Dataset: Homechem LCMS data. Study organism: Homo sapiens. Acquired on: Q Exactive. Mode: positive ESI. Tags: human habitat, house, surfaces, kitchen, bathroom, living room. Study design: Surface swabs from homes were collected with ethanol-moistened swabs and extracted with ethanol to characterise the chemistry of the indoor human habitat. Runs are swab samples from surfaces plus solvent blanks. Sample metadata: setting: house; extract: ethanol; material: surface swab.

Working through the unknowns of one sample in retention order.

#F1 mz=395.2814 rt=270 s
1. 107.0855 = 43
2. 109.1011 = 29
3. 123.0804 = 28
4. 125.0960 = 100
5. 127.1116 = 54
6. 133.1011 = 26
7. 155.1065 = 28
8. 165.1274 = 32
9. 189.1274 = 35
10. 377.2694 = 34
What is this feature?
Low-mass fragments fit 165.1274 C11H17O+, 155.1065 C9H15O2+, 133.1011 C10H13+, 127.1116 C8H15O+, 125.0960 C8H13O+, 123.0804 C8H11O+, 109.1011 C8H13+, 107.0855 C8H11+.

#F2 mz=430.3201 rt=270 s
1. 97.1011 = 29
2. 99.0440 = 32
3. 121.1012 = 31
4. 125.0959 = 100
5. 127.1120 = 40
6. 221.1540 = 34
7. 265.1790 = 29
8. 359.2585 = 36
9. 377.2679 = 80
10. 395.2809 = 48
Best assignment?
Low-mass fragments fit 127.1120 C8H15O+, 125.0959 C8H13O+, 121.1012 C9H13+, 99.0440 C5H7O2+, 97.1011 C7H13+.

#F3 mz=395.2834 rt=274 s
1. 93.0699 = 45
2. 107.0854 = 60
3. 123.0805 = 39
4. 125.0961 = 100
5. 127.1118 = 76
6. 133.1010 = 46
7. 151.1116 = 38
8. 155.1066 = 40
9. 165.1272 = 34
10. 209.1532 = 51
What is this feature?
Low-mass fragments fit 165.1272 C11H17O+, 155.1066 C9H15O2+, 151.1116 C10H15O+, 133.1010 C10H13+, 127.1118 C8H15O+, 125.0961 C8H13O+, 123.0805 C8H11O+, 107.0854 C8H11+, 93.0699 C7H9+. Formula candidates: C20H43O5S+ 0.11.

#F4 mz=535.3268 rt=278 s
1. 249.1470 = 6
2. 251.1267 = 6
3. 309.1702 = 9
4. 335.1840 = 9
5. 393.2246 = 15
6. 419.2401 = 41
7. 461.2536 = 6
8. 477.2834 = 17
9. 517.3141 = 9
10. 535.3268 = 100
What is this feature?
Unknown.

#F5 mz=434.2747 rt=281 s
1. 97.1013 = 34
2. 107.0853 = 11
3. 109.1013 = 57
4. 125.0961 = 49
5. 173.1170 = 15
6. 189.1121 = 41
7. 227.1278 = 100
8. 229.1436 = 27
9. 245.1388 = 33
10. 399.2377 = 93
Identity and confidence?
Ion C21H40NO8+, likely [M+NH4]+ of C21H36O8; structure open. Confidence 0.97.
Fragment ions: 399.2377 C21H35O7+ loss of H2O + NH3; 245.1388 C12H21O5+; 229.1436 C12H21O4+; 227.1278 C12H19O4+; 189.1121 C9H17O4+; 173.1170 C9H17O3+; 125.0961 C8H13O+; 109.1013 C8H13+; 107.0853 C8H11+; 97.1013 C7H13+

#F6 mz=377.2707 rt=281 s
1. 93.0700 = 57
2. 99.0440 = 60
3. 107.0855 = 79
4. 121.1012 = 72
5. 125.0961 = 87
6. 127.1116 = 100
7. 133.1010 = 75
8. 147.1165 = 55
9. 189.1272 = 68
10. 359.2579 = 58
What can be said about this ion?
Low-mass fragments fit 147.1165 C11H15+, 133.1010 C10H13+, 127.1116 C8H15O+, 125.0961 C8H13O+, 121.1012 C9H13+, 107.0855 C8H11+, 99.0440 C5H7O2+, 93.0700 C7H9+. Formula candidates: C20H41O4S+ 0.12.

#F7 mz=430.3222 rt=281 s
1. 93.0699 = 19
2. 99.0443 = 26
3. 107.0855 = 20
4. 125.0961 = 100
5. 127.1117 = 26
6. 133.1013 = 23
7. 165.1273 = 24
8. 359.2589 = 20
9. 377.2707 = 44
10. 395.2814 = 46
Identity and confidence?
Low-mass fragments fit 165.1273 C11H17O+, 133.1013 C10H13+, 127.1117 C8H15O+, 125.0961 C8H13O+, 107.0855 C8H11+, 99.0443 C5H7O2+, 93.0699 C7H9+.

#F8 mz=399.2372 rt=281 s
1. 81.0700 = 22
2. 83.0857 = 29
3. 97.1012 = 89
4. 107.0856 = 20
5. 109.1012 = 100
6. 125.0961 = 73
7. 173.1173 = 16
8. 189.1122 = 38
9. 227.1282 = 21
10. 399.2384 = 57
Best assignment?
Ion C21H35O7+, likely [M+H]+ of C21H34O7; structure open. Confidence 0.74.
Fragment ions: 399.2384 C21H35O7+ precursor; 227.1282 C12H19O4+; 189.1122 C9H17O4+; 173.1173 C9H17O3+; 125.0961 C8H13O+; 109.1012 C8H13+; 107.0856 C8H11+; 97.1012 C7H13+; 83.0857 C6H11+; 81.0700 C6H9+

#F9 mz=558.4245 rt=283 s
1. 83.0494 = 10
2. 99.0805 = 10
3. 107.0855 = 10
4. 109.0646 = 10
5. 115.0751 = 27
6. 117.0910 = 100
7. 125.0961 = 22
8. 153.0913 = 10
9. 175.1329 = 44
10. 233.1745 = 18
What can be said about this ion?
[M+NH4]+ of C27H56O10, probably PPG (9), CC(O)COC(C)COC(C)COC(C)COC(C)COC(C)COC(C)COC(C)COC(C)CO. Confidence 0.80.
Fragment ions: 233.1745 C12H25O4+; 175.1329 C9H19O3+; 153.0913 C9H13O2+; 125.0961 C8H13O+; 117.0910 C6H13O2+; 115.0751 C6H11O2+; 109.0646 C7H9O+; 107.0855 C8H11+; 99.0805 C6H11O+; 83.0494 C5H7O+
Chance of each structure for C27H56O10 [M+NH4]+: PPG (9), CC(O)COC(C)COC(C)COC(C)COC(C)COC(C)COC(C)COC(C)COC(C)CO, p=80%; not listed, p=20%

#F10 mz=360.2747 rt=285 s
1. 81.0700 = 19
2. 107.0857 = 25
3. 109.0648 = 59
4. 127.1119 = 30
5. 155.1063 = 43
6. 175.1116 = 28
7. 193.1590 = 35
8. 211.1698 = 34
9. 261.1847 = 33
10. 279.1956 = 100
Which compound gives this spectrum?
Formula candidates: C19H38NO5+ 0.83. Under C19H38NO5+: fragment formulas: 279.1956 C17H27O3+, 261.1847 C17H25O2+, 211.1698 C13H23O2+, 193.1590 C13H21O+, 175.1116 C12H15O+, 155.1063 C9H15O2+, 127.1119 C8H15O+, 109.0648 C7H9O+, 107.0857 C8H11+, 81.0700 C6H9+.

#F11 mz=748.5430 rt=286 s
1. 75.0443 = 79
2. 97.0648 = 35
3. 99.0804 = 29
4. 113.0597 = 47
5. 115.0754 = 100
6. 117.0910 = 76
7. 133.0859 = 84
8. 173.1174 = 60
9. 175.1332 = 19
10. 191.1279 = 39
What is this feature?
Ion C36H78NO14+, likely [M+NH4]+ of C36H74O14; structure open. Confidence 0.80.
Fragment ions: 191.1279 C9H19O4+; 175.1332 C9H19O3+; 173.1174 C9H17O3+; 133.0859 C6H13O3+; 117.0910 C6H13O2+; 115.0754 C6H11O2+; 113.0597 C6H9O2+; 99.0804 C6H11O+; 97.0648 C6H9O+; 75.0443 C3H7O2+

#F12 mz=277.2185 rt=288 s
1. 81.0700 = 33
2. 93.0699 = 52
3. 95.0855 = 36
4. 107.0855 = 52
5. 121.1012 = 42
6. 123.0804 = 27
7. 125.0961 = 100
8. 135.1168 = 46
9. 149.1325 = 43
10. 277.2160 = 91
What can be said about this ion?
Tentative composition C18H29O2+. Confidence 0.80.
Fragment ions: 277.2160 C18H29O2+ precursor; 149.1325 C11H17+; 135.1168 C10H15+; 125.0961 C8H13O+; 123.0804 C8H11O+; 121.1012 C9H13+; 107.0855 C8H11+; 95.0855 C7H11+; 93.0699 C7H9+; 81.0700 C6H9+

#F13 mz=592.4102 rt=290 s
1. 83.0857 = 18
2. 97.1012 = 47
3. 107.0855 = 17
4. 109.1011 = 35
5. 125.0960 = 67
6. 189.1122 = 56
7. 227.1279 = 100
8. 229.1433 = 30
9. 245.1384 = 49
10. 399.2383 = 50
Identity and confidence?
Low-mass fragments fit 125.0960 C8H13O+, 109.1011 C8H13+, 107.0855 C8H11+, 97.1012 C7H13+, 83.0857 C6H11+.

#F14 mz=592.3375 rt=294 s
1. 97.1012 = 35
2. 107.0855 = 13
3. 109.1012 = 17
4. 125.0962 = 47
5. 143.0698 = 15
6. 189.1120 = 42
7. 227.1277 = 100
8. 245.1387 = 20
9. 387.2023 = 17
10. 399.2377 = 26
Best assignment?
Low-mass fragments fit 125.0962 C8H13O+, 109.1012 C8H13+, 107.0855 C8H11+, 97.1012 C7H13+.

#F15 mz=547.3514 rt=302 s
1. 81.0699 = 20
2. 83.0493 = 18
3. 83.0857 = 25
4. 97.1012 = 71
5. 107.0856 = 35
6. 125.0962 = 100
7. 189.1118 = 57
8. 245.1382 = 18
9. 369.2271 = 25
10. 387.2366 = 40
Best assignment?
Formula candidates: C27H52N2O7P+ 0.51. The first would be C27H51N2O7P as [M+H]+. Under C27H52N2O7P+: main product ions: 189.1118 C9H17O4+, 125.0962 C8H13O+, 107.0856 C8H11+, 97.1012 C7H13+, 83.0857 C6H11+, 83.0493 C5H7O+, 81.0699 C6H9+.

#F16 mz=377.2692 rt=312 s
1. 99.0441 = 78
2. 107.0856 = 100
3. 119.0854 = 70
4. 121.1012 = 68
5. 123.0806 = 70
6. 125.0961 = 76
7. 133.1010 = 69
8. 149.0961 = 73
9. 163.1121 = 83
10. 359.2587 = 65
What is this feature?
Tentative composition C23H37O4+. This scan alone may not settle the call. Confidence 0.78.
Fragment ions: 359.2587 C23H35O3+ loss of H2O; 163.1121 C11H15O+; 149.0961 C10H13O+; 133.1010 C10H13+; 125.0961 C8H13O+; 123.0806 C8H11O+; 121.1012 C9H13+; 119.0854 C9H11+; 107.0856 C8H11+; 99.0441 C5H7O2+

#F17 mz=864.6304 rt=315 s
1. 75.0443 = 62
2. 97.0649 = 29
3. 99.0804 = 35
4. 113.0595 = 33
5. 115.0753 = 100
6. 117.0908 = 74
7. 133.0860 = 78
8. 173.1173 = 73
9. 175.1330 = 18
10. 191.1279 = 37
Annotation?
Ion C42H90NO16+, likely [M+NH4]+ of C42H86O16; structure open. Confidence 0.73.
Fragment ions: 191.1279 C9H19O4+; 175.1330 C9H19O3+; 173.1173 C9H17O3+; 133.0860 C6H13O3+; 117.0908 C6H13O2+; 115.0753 C6H11O2+; 113.0595 C6H9O2+; 99.0804 C6H11O+; 97.0649 C6H9O+; 75.0443 C3H7O2+

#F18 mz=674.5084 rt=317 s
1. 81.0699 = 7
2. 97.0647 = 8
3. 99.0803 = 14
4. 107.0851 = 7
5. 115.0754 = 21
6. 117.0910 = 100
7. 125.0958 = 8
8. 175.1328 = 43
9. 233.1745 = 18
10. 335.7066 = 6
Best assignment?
Tentatively PPG (11), CC(O)COC(C)COC(C)COC(C)COC(C)COC(C)COC(C)COC(C)COC(C)COC(C)COC(C)CO (C33H68O12, [M+NH4]+). Class: Organooxygen compounds. Confidence 0.69.
Fragment ions: 233.1745 C12H25O4+; 175.1328 C9H19O3+; 125.0958 C8H13O+; 117.0910 C6H13O2+; 115.0754 C6H11O2+; 107.0851 C8H11+; 99.0803 C6H11O+; 97.0647 C6H9O+; 81.0699 C6H9+
Chance of each structure for C33H68O12 [M+NH4]+: PPG (11), CC(O)COC(C)COC(C)COC(C)COC(C)COC(C)COC(C)COC(C)COC(C)COC(C)COC(C)CO, p=69%; not listed, p=31%

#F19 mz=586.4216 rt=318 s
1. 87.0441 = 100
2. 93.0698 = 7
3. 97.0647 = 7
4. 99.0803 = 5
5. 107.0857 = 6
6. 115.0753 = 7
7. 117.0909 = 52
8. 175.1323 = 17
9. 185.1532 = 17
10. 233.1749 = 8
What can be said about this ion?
Low-mass fragments fit 117.0909 C6H13O2+, 115.0753 C6H11O2+, 107.0857 C8H11+, 99.0803 C6H11O+, 97.0647 C6H9O+, 93.0698 C7H9+, 87.0441 C4H7O2+. Formula candidates: C34H56N3O5+ 0.38.

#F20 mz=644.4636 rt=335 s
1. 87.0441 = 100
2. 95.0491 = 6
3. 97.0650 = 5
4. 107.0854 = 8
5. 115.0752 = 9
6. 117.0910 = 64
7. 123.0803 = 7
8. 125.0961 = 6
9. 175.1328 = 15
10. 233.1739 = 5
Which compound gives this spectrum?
Low-mass fragments fit 125.0961 C8H13O+, 123.0803 C8H11O+, 117.0910 C6H13O2+, 115.0752 C6H11O2+, 107.0854 C8H11+, 97.0650 C6H9O+, 95.0491 C6H7O+, 87.0441 C4H7O2+. Formula candidates: C37H62N3O6+ 0.45; C35H67NO7P+ 0.43.

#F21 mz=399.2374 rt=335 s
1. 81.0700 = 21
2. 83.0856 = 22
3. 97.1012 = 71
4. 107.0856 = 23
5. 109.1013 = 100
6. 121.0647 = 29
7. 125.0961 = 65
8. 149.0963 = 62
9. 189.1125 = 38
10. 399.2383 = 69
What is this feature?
Tentative composition C21H35O7+. Possibly formed in the source. Confidence 0.86.
Fragment ions: 399.2383 C21H35O7+ precursor; 189.1125 C9H17O4+; 149.0963 C10H13O+; 125.0961 C8H13O+; 121.0647 C8H9O+; 109.1013 C8H13+; 107.0856 C8H11+; 97.1012 C7H13+; 83.0856 C6H11+; 81.0700 C6H9+

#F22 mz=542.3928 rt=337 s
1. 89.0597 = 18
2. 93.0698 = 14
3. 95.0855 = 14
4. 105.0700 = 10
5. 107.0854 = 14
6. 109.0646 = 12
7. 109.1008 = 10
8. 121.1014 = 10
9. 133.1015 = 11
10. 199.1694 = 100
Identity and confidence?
Tentative composition C26H56NO10+. This scan alone may not settle the call. Confidence 0.74.
Fragment ions: 199.1694 C12H23O2+; 133.1015 C10H13+; 121.1014 C9H13+; 109.1008 C8H13+; 109.0646 C7H9O+; 107.0854 C8H11+; 105.0700 C8H9+; 95.0855 C7H11+; 93.0698 C7H9+; 89.0597 C4H9O2+
Chance of each structure for C26H52O10 [M+NH4]+: CCCCCCCCCC(=O)OCCOCCOCCOCCOCCOCCOCCOCCO, p=44%; not listed, p=56%

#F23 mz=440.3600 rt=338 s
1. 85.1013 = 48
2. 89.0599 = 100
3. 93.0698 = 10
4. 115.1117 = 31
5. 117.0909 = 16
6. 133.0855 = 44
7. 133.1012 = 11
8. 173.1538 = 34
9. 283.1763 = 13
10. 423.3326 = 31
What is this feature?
Tentatively CCCCCCCCCCOCCOCCOCCOCCOCCOCCO or a related isomer (C22H46O7, [M+NH4]+). Class: Organooxygen compounds. Confidence 0.51.
Fragment ions: 423.3326 C22H47O7+ loss of NH3; 283.1763 C12H27O7+; 173.1538 C10H21O2+; 133.1012 C10H13+; 133.0855 C6H13O3+; 117.0909 C6H13O2+; 115.1117 C7H15O+; 93.0698 C7H9+; 89.0599 C4H9O2+; 85.1013 C6H13+
Chance of each structure for C22H46O7 [M+NH4]+: CCCCCCCCCCOCCOCCOCCOCCOCCOCCO, p=44%; CC(C)CCCCCCCOCCOCCOCCOCCOCCOCCO, p=5%; not listed, p=51%

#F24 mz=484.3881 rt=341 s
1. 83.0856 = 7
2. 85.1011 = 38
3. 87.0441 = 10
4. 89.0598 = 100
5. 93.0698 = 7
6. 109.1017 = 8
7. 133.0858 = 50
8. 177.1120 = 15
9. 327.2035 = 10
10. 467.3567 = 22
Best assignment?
Low-mass fragments fit 133.0858 C6H13O3+, 109.1017 C8H13+, 93.0698 C7H9+, 89.0598 C4H9O2+, 87.0441 C4H7O2+, 85.1011 C6H13+, 83.0856 C6H11+.

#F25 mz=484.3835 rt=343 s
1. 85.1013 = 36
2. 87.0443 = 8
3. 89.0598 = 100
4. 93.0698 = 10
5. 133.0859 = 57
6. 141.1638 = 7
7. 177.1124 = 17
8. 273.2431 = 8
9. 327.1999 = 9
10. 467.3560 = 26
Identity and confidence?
Tentatively CCCCCCCCCCOCCOCCOCCOCCOCCOCCOCCO or a related isomer (C24H50O8, [M+NH4]+). Confidence 0.64.
Fragment ions: 467.3560 C24H51O8+ loss of NH3; 177.1124 C8H17O4+; 141.1638 C10H21+; 133.0859 C6H13O3+; 93.0698 C7H9+; 89.0598 C4H9O2+; 87.0443 C4H7O2+; 85.1013 C6H13+
Chance of each structure for C24H50O8 [M+NH4]+: CCCCCCCCCCOCCOCCOCCOCCOCCOCCOCCO, p=64%; not listed, p=36%

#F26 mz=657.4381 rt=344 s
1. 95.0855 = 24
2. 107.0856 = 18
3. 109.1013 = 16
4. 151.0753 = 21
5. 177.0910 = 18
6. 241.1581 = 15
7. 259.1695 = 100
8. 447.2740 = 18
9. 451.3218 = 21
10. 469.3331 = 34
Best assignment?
Low-mass fragments fit 109.1013 C8H13+, 107.0856 C8H11+, 95.0855 C7H11+. Formula candidates: C39H61O8+ 0.29.

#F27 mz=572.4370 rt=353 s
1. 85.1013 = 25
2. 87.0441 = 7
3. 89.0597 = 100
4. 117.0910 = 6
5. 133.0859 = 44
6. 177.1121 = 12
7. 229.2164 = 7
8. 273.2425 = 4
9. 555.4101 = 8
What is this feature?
Tentatively CCCCCCCCCCOCCOCCOCCOCCOCCOCCOCCOCCOCCO or a related isomer (C28H58O10, [M+NH4]+). Confidence 0.52.
Fragment ions: 555.4101 C28H59O10+ loss of NH3; 273.2425 C16H33O3+; 229.2164 C14H29O2+; 177.1121 C8H17O4+; 133.0859 C6H13O3+; 117.0910 C6H13O2+; 89.0597 C4H9O2+; 87.0441 C4H7O2+; 85.1013 C6H13+
Chance of each structure for C28H58O10 [M+NH4]+: CCCCCCCCCCOCCOCCOCCOCCOCCOCCOCCOCCOCCO, p=52%; CC(C)CCCCCCCOCCOCCOCCOCCOCCOCCOCCOCCOCCO, p=4%; not listed, p=44%

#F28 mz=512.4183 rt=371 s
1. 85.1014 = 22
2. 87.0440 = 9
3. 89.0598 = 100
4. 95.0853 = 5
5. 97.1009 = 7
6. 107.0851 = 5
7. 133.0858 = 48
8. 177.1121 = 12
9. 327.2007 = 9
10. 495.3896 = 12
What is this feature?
Tentatively Dodecylheptaglycol, CCCCCCCCCCCCOCCOCCOCCOCCOCCOCCOCCO or a related isomer (C26H54O8, [M+NH4]+). Confidence 0.69.
Fragment ions: 495.3896 C26H55O8+ loss of NH3; 327.2007 C14H31O8+; 177.1121 C8H17O4+; 133.0858 C6H13O3+; 107.0851 C8H11+; 97.1009 C7H13+; 95.0853 C7H11+; 89.0598 C4H9O2+; 87.0440 C4H7O2+; 85.1014 C6H13+
Chance of each structure for C26H54O8 [M+NH4]+: Dodecylheptaglycol, CCCCCCCCCCCCOCCOCCOCCOCCOCCOCCOCCO, p=69%; not listed, p=31%

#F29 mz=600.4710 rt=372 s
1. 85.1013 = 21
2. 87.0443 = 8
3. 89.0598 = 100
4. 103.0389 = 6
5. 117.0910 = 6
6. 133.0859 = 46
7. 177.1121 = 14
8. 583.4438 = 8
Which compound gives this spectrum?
Ion C30H66NO10+, likely [M+NH4]+ of C30H62O10; structure open. This scan alone may not settle the call. Confidence 0.77.
Fragment ions: 583.4438 C30H63O10+ loss of NH3; 177.1121 C8H17O4+; 133.0859 C6H13O3+; 117.0910 C6H13O2+; 103.0389 C4H7O3+; 89.0598 C4H9O2+; 87.0443 C4H7O2+; 85.1013 C6H13+
Chance of each structure for C30H62O10 [M+NH4]+: CCCCCCCCCCOCC(C)OCC(C)OCCOCCOCCOCCOCCOCCOCCO, p=37%; not listed, p=63%

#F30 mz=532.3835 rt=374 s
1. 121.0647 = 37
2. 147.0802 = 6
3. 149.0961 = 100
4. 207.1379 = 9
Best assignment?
Tentative composition C28H54NO8+.
Fragment ions: 207.1379 C13H19O2+; 149.0961 C10H13O+; 147.0802 C10H11O+; 121.0647 C8H9O+
